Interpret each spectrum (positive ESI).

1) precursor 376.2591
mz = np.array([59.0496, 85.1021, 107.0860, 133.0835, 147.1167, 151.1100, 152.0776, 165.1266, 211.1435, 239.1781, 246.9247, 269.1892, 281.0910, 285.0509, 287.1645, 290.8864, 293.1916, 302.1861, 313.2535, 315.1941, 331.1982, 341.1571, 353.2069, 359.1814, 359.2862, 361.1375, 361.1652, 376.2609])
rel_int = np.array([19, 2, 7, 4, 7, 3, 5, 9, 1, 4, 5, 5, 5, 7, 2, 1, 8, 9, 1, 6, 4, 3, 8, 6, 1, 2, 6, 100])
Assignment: Likely formula C21H33N3O3 ([M+H]+, ion C21H34N3O3+). A better scan would help confirm this. Confidence 0.77. Observed at 431 s.
Ranked candidates for C21H33N3O3 [M+H]+: CC(C)(C)C(=O)Nc1cc(NC(=O)C(C)(C)C)cc(NC(=O)C(C)(C)C)c1 (0.19); none of these (0.81)

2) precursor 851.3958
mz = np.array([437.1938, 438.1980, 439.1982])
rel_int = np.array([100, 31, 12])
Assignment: Tentative composition C48H60NaO12+. Confidence 0.79. Observed at 471 s.

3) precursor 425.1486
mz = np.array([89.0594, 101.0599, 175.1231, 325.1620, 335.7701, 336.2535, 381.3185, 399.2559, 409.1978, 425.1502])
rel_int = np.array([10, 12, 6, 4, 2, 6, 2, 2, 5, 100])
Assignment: Small ions: 101.0599 C5H9O2+, 89.0594 C4H9O2+. Commonly read as 89.0594 (polyethylene glycol unit), though other structures fit. Observed at 446 s.

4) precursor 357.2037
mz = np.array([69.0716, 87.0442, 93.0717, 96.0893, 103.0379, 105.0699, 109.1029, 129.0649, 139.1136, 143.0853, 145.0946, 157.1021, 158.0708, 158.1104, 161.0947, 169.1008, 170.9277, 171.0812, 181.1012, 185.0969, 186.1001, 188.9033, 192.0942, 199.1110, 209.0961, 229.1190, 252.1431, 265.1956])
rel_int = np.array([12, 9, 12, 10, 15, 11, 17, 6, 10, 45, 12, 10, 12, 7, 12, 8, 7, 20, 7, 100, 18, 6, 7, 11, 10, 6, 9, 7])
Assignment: Tentative composition C20H30NaO4+. A better scan would help confirm this. Observed at 453 s.

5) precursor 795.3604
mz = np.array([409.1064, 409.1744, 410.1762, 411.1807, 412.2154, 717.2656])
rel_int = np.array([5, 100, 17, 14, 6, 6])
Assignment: Tentative composition C38H62NaO12P2+. Another ion of the same compound would help confirm this. Confidence 0.69. Observed at 450 s.

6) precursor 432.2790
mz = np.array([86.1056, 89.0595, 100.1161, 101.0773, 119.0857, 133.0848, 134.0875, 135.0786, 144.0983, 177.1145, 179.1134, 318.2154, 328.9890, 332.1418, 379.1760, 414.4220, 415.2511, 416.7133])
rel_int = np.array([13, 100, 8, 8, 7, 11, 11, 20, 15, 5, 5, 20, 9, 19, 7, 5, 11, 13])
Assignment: Tentative composition C18H42NO10+. A better scan would help confirm this. Observed at 427 s.

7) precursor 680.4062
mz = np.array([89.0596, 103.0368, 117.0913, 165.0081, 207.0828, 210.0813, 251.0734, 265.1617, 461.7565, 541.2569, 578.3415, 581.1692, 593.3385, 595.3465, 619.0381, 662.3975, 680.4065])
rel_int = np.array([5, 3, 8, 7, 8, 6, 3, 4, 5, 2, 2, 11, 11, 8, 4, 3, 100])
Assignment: Small ions: 117.0913 C6H13O2+, 89.0596 C4H9O2+. Commonly read as 89.0596 (polyethylene glycol unit), though other structures fit. Observed at 465 s.

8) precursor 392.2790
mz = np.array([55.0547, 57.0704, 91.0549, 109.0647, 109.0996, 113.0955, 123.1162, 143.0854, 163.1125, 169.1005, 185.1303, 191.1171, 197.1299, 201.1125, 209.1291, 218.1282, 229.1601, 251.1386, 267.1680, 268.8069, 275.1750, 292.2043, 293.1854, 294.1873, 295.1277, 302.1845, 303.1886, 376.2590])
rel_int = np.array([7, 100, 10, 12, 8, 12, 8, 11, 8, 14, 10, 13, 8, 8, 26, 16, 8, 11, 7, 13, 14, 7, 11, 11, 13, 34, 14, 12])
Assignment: Assigned ions: 169.1005 C13H13+, 113.0955 C7H13O+, 109.0647 C7H9O+, 57.0704 C4H9+. Tentative composition C23H38NO4+. Observed at 429 s.

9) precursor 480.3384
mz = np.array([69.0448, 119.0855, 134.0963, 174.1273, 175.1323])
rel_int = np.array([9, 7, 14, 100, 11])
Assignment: Small ions: 174.1273 C12H16N+, 134.0963 C9H12N+, 119.0855 C9H11+, 69.0448 C3H5N2+. Observed at 459 s.

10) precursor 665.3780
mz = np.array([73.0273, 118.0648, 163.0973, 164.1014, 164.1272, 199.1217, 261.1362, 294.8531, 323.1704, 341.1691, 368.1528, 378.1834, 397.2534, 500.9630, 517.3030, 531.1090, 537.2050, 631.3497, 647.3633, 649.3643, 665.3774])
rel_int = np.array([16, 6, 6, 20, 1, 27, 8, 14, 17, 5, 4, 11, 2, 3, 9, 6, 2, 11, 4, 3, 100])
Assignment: Small ions: 163.0973 C8H11N4+, 118.0648 C8H8N+. Observed at 423 s.

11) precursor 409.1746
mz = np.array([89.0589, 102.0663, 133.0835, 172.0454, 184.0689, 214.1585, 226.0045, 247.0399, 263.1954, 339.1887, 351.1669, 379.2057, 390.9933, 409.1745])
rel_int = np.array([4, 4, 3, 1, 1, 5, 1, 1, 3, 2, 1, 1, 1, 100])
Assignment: Tentative composition C19H31NaO6P+. Another ion of the same compound would help confirm this. Observed at 451 s.

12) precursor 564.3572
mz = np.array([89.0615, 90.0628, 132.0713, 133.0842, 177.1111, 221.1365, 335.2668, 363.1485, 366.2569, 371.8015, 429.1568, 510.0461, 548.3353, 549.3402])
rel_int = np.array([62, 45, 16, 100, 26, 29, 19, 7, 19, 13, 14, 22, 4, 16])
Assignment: Fragment formulas: 363.1485 C12H27O12+, 177.1111 C8H17O4+. Tentative composition C24H54NO13+. Some main peaks are unassigned, so the spectrum may be mixed. Observed at 420 s.

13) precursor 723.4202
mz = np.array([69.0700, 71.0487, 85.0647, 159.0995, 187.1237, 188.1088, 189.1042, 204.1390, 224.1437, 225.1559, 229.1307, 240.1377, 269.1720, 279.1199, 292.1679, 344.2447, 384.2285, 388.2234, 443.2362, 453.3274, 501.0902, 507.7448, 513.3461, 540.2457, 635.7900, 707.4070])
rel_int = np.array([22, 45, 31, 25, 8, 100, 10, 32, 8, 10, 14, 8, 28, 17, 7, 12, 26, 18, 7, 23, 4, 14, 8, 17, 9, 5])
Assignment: Small ions: 85.0647 C5H9O+, 71.0487 C4H7O+, 69.0700 C5H9+. Observed at 417 s.

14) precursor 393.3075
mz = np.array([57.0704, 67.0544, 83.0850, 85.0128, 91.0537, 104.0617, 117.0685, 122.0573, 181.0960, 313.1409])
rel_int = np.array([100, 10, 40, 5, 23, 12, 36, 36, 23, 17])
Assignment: Tentatively Myristamidopropyl betaine, CCCCCCCCCCCCCC(=O)NCCC[N+](C)(C)CC(=O)[O-] or a related isomer (C21H42N2O3, [M+Na]+). A better scan would help confirm this. Confidence 0.68. Observed at 457 s.
Ranked candidates for C21H42N2O3 [M+Na]+: Myristamidopropyl betaine, CCCCCCCCCCCCCC(=O)NCCC[N+](C)(C)CC(=O)[O-] (0.68); none of these (0.32)

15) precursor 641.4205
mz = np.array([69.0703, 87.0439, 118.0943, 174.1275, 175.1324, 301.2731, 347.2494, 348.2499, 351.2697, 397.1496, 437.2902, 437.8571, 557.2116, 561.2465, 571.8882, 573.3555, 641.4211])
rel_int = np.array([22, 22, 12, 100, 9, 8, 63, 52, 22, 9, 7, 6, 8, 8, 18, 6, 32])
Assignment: Small ions: 174.1275 C12H16N+, 87.0439 C4H7O2+, 69.0703 C5H9+. Observed at 467 s.

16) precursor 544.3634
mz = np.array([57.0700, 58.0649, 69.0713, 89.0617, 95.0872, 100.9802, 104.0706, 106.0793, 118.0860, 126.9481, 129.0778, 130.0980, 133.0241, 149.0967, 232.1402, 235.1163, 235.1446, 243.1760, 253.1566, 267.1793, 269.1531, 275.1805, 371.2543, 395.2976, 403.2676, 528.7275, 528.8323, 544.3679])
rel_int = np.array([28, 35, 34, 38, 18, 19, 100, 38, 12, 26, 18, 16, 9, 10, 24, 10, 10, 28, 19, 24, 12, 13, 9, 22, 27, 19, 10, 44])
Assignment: Tentative composition C32H50NO6+. A better scan would help confirm this. Observed at 464 s.

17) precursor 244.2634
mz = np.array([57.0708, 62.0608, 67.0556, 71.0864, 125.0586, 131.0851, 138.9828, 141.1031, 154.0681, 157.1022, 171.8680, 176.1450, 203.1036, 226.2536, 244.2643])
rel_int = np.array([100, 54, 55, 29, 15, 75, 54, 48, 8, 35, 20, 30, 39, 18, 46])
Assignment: Main product ions: 62.0608 C2H8NO+, 57.0708 C4H9+. Tentative composition C15H34NO+. Observed at 417 s.

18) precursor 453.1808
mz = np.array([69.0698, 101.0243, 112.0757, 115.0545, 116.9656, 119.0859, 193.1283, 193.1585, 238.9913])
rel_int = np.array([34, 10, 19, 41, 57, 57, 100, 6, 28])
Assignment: Small ions: 115.0545 C9H7+, 112.0757 C6H10NO+, 69.0698 C5H9+. Observed at 438 s.

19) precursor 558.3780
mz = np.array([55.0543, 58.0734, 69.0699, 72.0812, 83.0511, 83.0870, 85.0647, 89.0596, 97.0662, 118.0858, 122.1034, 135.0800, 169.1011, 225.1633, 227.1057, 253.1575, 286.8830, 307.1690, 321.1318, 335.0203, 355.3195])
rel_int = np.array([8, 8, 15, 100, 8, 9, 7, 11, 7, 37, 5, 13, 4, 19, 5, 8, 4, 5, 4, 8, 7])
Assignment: Peaks explained: 225.1633 C17H21+, 118.0858 C5H12NO2+, 72.0812 C4H10N+, 69.0699 C5H9+. Tentative composition C33H52NO6+. Confidence 0.78. Observed at 477 s.

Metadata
Organism or sample type: Tolypocladium inflatum
Instrument: 6545 Q-TOF LC/MS
Preparation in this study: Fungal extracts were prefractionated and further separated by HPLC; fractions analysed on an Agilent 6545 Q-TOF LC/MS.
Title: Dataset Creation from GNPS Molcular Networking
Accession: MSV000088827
